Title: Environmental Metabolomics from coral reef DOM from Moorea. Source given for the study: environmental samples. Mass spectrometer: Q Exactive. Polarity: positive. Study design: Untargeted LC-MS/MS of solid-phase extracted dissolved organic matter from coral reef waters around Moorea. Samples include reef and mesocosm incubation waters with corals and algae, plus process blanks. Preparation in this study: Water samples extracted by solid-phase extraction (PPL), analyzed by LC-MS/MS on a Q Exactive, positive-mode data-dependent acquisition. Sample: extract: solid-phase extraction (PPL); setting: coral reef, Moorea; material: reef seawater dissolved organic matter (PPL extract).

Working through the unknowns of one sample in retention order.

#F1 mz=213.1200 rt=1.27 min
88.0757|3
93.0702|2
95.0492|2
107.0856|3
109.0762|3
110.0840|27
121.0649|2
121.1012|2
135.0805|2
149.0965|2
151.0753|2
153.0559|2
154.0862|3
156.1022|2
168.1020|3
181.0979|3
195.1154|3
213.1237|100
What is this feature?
Low-mass fragments fit 88.0757 C4H10NO+.

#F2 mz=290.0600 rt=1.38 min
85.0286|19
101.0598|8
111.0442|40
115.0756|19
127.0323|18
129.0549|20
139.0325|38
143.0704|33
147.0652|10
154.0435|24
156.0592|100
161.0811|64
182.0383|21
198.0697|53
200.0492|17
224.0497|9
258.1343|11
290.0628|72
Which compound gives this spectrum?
Low-mass fragments fit 111.0442 C6H7O2+, 85.0286 C4H5O2+.

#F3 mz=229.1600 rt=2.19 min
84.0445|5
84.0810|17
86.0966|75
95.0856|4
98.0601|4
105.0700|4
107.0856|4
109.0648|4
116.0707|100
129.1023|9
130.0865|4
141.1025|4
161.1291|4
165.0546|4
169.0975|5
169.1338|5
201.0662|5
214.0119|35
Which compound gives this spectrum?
No confident match or formula.

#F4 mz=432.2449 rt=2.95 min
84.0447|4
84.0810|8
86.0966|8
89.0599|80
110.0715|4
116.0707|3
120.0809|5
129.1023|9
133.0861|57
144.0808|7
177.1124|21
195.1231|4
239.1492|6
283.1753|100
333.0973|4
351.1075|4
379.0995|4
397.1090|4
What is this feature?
Tentative composition C17H38NO11+.
Possible structures for C17H34O11 [M+NH4]+ (probability): 0.09 OCCOCCOCCOCCOCCOCCOC1OCC(O)C(O)C1O (in silico); 0.08 O=C(O)OCCOCCOCCOCCOCCOCCOCCOCCO; 0.04 OCCOCCOCCOCCOCCOCCOC1OC(CO)C(O)C1O (in silico); 0.79 other
Peaks: 283.1753 = C12H27O7+; 239.1492 = C10H23O6+; 177.1124 = C8H17O4+; 133.0861 = C6H13O3+; 89.0599 = C4H9O2+

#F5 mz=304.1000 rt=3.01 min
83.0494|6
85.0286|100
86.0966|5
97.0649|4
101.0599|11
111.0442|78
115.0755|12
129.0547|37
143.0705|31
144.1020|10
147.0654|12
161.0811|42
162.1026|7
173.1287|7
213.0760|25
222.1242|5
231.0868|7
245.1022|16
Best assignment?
Low-mass fragments fit 161.0811 C7H13O4+, 147.0654 C6H11O4+, 144.1020 C7H14NO2+, 143.0705 C7H11O3+, 129.0547 C6H9O3+, 115.0755 C6H11O2+, 111.0442 C6H7O2+, 101.0599 C5H9O2+, 86.0966 C5H12N+, 85.0286 C4H5O2+, 83.0494 C5H7O+. Candidate ion formulas, none certain: C10H19NNaO8+ (score 0.26, explains 84%).

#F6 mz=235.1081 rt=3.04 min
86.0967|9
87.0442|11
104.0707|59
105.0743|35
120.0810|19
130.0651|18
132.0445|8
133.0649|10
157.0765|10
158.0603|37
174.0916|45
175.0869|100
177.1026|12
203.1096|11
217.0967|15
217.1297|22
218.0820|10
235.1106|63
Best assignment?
Ion formula C12H15N2O3+; adduct and structure open. A better scan would help confirm this.
Peaks: 235.1106 = C12H15N2O3+ precursor; 218.0820 = C12H12NO3+ (loss of NH3); 217.0967 = C12H13N2O2+ (loss of H2O); 177.1026 = C10H13N2O+ (loss of C2H2O2); 175.0869 = C10H11N2O+ (loss of C2H4O2); 174.0916 = C11H12NO+ (loss of CH3NO2); 158.0603 = C10H8NO+ (loss of C2H7NO2); 157.0765 = C10H9N2+ (loss of C2H6O3); 133.0649 = C9H9O+; 132.0445 = C8H6NO+; 130.0651 = C9H8N+; 120.0810 = C8H10N+; 104.0707 = C4H10NO2+; 87.0442 = C4H7O2+

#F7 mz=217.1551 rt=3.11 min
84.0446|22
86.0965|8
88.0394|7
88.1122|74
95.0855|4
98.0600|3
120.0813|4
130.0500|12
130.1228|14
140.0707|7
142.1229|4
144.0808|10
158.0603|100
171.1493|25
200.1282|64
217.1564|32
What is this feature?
Neutral losses: NH3 to 200.1282, CH2O2 to 171.1493, C5H7NO3 to 88.1122. Low-mass fragments fit 171.1493 C9H19N2O+, 130.1228 C7H16NO+, 130.0500 C5H8NO3+, 88.1122 C5H14N+, 88.0394 C3H6NO2+, 86.0965 C5H12N+, 84.0446 C4H6NO+. Commonly read as 84.0446 (glutamate or glutamine fragment), though other structures fit.

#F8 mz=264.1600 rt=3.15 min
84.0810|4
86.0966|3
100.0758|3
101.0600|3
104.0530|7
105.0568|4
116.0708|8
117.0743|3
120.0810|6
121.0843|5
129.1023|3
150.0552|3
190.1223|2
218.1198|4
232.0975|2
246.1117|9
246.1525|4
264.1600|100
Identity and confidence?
Likely formula C15H21NO3 ([M+H]+, ion C15H22NO3+).
Peaks: 264.1600 = C15H22NO3+ precursor; 190.1223 = C12H16NO+ (loss of C3H6O2); 150.0552 = C8H8NO2+; 120.0810 = C8H10N+; 116.0708 = C5H10NO2+; 105.0568 = C7H7N+•; 101.0600 = C5H9O2+; 100.0758 = C5H10NO+; 86.0966 = C5H12N+; 84.0810 = C5H10N+

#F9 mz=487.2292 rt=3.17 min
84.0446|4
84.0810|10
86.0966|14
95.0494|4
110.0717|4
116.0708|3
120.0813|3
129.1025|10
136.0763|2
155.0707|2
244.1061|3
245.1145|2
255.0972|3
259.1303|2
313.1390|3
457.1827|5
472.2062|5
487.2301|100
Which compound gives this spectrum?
Low-mass fragments fit 155.0707 C8H11O3+, 136.0763 C8H10NO+, 129.1025 C6H13N2O+, 120.0813 C8H10N+, 116.0708 C5H10NO2+, 110.0717 C5H8N3+, 95.0494 C6H7O+, 86.0966 C5H12N+, 84.0810 C5H10N+, 84.0446 C4H6NO+. Commonly read as 136.0763 (tyrosine immonium), 120.0813 (phenylalanine immonium), 110.0717 (histidine immonium), though other structures fit.

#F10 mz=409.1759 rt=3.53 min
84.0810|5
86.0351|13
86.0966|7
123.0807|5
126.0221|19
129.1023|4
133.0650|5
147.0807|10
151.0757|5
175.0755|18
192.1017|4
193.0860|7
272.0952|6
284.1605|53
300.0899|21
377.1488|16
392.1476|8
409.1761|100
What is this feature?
Neutral losses: CH4O to 377.1488. Low-mass fragments fit 151.0757 C9H11O2+, 129.1023 C6H13N2O+, 123.0807 C8H11O+, 86.0966 C5H12N+, 84.0810 C5H10N+. Candidate ion formulas, none certain: C15H29N4O7S+ (score 0.39, explains 100%).

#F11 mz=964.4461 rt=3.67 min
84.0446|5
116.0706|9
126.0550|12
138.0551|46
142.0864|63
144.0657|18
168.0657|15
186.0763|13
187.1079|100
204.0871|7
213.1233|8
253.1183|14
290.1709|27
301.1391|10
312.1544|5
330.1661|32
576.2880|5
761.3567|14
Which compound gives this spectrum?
Low-mass fragments fit 168.0657 C8H10NO3+, 144.0657 C6H10NO3+, 142.0864 C7H12NO2+, 138.0551 C7H8NO2+, 126.0550 C6H8NO2+, 116.0706 C5H10NO2+, 84.0446 C4H6NO+.

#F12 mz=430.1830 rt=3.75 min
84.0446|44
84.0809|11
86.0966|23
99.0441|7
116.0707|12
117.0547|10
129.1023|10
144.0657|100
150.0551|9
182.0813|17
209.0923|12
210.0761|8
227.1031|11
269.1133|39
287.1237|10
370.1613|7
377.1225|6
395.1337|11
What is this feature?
Tentative composition C18H28N3O9+.
Peaks: 370.1613 = C16H24N3O7+ (loss of C2H4O2); 287.1237 = C12H19N2O6+; 269.1133 = C12H17N2O5+; 227.1031 = C10H15N2O4+; 210.0761 = C10H12NO4+; 209.0923 = C10H13N2O3+; 182.0813 = C9H12NO3+; 150.0551 = C8H8NO2+; 144.0657 = C6H10NO3+; 129.1023 = C6H13N2O+; 117.0547 = C5H9O3+; 116.0707 = C5H10NO2+; 99.0441 = C5H7O2+; 86.0966 = C5H12N+; 84.0809 = C5H10N+; 84.0446 = C4H6NO+

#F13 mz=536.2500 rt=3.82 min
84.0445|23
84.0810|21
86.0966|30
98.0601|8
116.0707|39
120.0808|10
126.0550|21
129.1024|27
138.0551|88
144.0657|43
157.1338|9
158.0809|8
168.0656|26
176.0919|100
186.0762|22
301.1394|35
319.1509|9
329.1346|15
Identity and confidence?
Low-mass fragments fit 168.0656 C8H10NO3+, 157.1338 C8H17N2O+, 144.0657 C6H10NO3+, 138.0551 C7H8NO2+, 129.1024 C6H13N2O+, 126.0550 C6H8NO2+, 120.0808 C8H10N+, 116.0707 C5H10NO2+, 98.0601 C5H8NO+, 86.0966 C5H12N+, 84.0810 C5H10N+, 84.0445 C4H6NO+. Commonly read as 86.0966 (leucine or isoleucine immonium), 84.0810 (lysine or pipecolate immonium), 84.0445 (glutamate or glutamine fragment), though other structures fit.

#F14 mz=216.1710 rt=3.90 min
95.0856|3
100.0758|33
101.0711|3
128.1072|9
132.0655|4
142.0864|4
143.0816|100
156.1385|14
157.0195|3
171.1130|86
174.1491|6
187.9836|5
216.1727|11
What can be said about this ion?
Likely formula C10H21N3O2 ([M+H]+, ion C10H22N3O2+).
Peaks: 216.1727 = C10H22N3O2+ precursor; 174.1491 = C9H20NO2+ (loss of CH2N2); 171.1130 = C8H15N2O2+ (loss of C2H7N); 156.1385 = C9H18NO+ (loss of CH4N2O); 143.0816 = C6H11N2O2+ (loss of C4H11N); 128.1072 = C7H14NO+ (loss of C3H8N2O); 100.0758 = C5H10NO+

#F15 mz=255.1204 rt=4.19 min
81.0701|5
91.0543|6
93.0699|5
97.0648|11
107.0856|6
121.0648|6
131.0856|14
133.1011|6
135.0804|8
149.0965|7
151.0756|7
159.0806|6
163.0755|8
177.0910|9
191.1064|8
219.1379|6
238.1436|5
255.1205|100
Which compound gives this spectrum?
Low-mass fragments fit 131.0856 C10H11+, 97.0648 C6H9O+, 93.0699 C7H9+, 91.0543 C7H7+, 81.0701 C6H9+. Commonly read as 91.0543 (benzyl or tropylium), though other structures fit.

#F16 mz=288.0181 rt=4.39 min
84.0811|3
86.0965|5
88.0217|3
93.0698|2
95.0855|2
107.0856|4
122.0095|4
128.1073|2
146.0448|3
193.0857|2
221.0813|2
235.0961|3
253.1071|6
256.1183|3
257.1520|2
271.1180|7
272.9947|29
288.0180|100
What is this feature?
Low-mass fragments fit 93.0698 C7H9+, 86.0965 C5H12N+, 84.0811 C5H10N+. Commonly read as 86.0965 (leucine or isoleucine immonium), though other structures fit.

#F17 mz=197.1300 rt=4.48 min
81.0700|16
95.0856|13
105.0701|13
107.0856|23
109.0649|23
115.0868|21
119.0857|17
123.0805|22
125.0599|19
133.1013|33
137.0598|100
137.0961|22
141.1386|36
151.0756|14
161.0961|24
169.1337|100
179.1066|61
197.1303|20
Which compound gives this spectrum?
Low-mass fragments fit 169.1337 C9H17N2O+, 141.1386 C8H17N2+, 137.0961 C9H13O+, 133.1013 C10H13+, 125.0599 C7H9O2+, 123.0805 C8H11O+, 119.0857 C9H11+, 115.0868 C5H11N2O+, 109.0649 C7H9O+, 107.0856 C8H11+, 105.0701 C8H9+, 95.0856 C7H11+, 81.0700 C6H9+.

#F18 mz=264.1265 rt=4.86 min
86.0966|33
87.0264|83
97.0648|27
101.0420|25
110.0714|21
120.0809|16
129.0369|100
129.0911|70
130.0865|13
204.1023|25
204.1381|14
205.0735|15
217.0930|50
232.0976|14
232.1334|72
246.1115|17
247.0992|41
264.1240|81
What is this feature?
Tentative composition C11H22NO4S+.
Peaks: 264.1240 = C11H22NO4S+ precursor; 247.0992 = C11H19O4S+ (loss of NH3); 130.0865 = C6H12NO2+; 129.0911 = C7H13O2+; 129.0369 = C6H9OS+; 120.0809 = C8H10N+; 101.0420 = C5H9S+; 97.0648 = C6H9O+; 87.0264 = C4H7S+; 86.0966 = C5H12N+

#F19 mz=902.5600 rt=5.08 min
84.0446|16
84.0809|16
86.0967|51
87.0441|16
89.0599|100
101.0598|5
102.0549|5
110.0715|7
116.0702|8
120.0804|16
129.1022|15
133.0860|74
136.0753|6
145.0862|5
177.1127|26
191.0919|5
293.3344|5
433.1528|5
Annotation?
Low-mass fragments fit 145.0862 C7H13O3+, 133.0860 C6H13O3+, 129.1022 C6H13N2O+, 120.0804 C8H10N+, 116.0702 C5H10NO2+, 110.0715 C5H8N3+, 102.0549 C4H8NO2+, 101.0598 C5H9O2+, 89.0599 C4H9O2+, 87.0441 C4H7O2+, 86.0967 C5H12N+, 84.0809 C5H10N+, 84.0446 C4H6NO+. Commonly read as 133.0860 (polyethylene glycol unit), 120.0804 (phenylalanine immonium), 89.0599 (polyethylene glycol unit), though other structures fit.

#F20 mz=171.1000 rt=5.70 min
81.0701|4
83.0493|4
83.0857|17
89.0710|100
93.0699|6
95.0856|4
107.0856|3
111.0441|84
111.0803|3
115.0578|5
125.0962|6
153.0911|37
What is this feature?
Low-mass fragments fit 125.0962 C8H13O+, 111.0441 C6H7O2+, 93.0699 C7H9+, 83.0857 C6H11+.

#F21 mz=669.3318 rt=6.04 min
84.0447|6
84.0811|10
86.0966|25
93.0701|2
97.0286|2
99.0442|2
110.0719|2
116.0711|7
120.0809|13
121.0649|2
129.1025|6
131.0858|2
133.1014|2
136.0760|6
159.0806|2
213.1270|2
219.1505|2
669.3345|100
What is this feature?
Low-mass fragments fit 136.0760 C8H10NO+, 133.1014 C10H13+, 131.0858 C10H11+, 129.1025 C6H13N2O+, 121.0649 C8H9O+, 120.0809 C8H10N+, 116.0711 C5H10NO2+, 99.0442 C5H7O2+, 97.0286 C5H5O2+, 93.0701 C7H9+, 86.0966 C5H12N+, 84.0811 C5H10N+, 84.0447 C4H6NO+. Commonly read as 136.0760 (tyrosine immonium), 120.0809 (phenylalanine immonium), 86.0966 (leucine or isoleucine immonium), though other structures fit.

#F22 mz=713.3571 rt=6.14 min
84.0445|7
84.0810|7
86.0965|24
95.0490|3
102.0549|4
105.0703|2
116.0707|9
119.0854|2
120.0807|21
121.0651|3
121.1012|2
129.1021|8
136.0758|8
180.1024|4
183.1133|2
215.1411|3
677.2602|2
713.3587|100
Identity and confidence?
Low-mass fragments fit 136.0758 C8H10NO+, 129.1021 C6H13N2O+, 121.1012 C9H13+, 121.0651 C8H9O+, 120.0807 C8H10N+, 119.0854 C9H11+, 116.0707 C5H10NO2+, 105.0703 C8H9+, 102.0549 C4H8NO2+, 95.0490 C6H7O+, 86.0965 C5H12N+, 84.0810 C5H10N+, 84.0445 C4H6NO+. Commonly read as 136.0758 (tyrosine immonium), 120.0807 (phenylalanine immonium), 86.0965 (leucine or isoleucine immonium), though other structures fit.

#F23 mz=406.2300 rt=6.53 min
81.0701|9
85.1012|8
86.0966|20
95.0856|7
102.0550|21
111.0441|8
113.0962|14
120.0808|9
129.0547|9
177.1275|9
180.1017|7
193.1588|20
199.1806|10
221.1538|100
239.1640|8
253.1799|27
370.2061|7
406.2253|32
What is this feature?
Low-mass fragments fit 129.0547 C6H9O3+, 120.0808 C8H10N+, 113.0962 C7H13O+, 111.0441 C6H7O2+, 102.0550 C4H8NO2+, 95.0856 C7H11+, 86.0966 C5H12N+, 85.1012 C6H13+, 81.0701 C6H9+. Commonly read as 86.0966 (leucine or isoleucine immonium), though other structures fit.

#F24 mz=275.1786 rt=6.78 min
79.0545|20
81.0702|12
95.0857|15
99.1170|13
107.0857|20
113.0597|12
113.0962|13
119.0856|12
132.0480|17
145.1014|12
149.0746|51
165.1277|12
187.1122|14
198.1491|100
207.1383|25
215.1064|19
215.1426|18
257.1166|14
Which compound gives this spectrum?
Tentative composition C13H27N2O2S+. This ion alone may not settle the call.
Peaks: 198.1491 = C11H20NO2+ (loss of C2H7NS); 165.1277 = C11H17O+; 149.0746 = C5H13N2OS+; 145.1014 = C11H13+; 132.0480 = C5H10NOS+; 119.0856 = C9H11+; 113.0962 = C7H13O+; 113.0597 = C6H9O2+; 107.0857 = C8H11+; 99.1170 = C7H15+; 95.0857 = C7H11+; 81.0702 = C6H9+; 79.0545 = C6H7+

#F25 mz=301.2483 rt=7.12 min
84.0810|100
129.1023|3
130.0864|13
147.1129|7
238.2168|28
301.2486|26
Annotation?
Tentatively Lys-C10:0, CCCCCCCCCC(=O)NC(CCCCN)C(=O)O (C16H32N2O3, [M+H]+).
Possible structures for C16H32N2O3 [M+H]+ (probability): 0.51 Lys-C10:0, CCCCCCCCCC(=O)NC(CCCCN)C(=O)O; 0.04 C10:0 N-Acyl Lysine, CCCCCCCCCC(=O)NCCCCC(N)C(=O)O; 0.45 other
Peaks: 301.2486 = C16H33N2O3+ precursor; 238.2168 = C15H28NO+ (loss of CH5NO2); 147.1129 = C6H15N2O2+; 130.0864 = C6H12NO2+; 84.0810 = C5H10N+
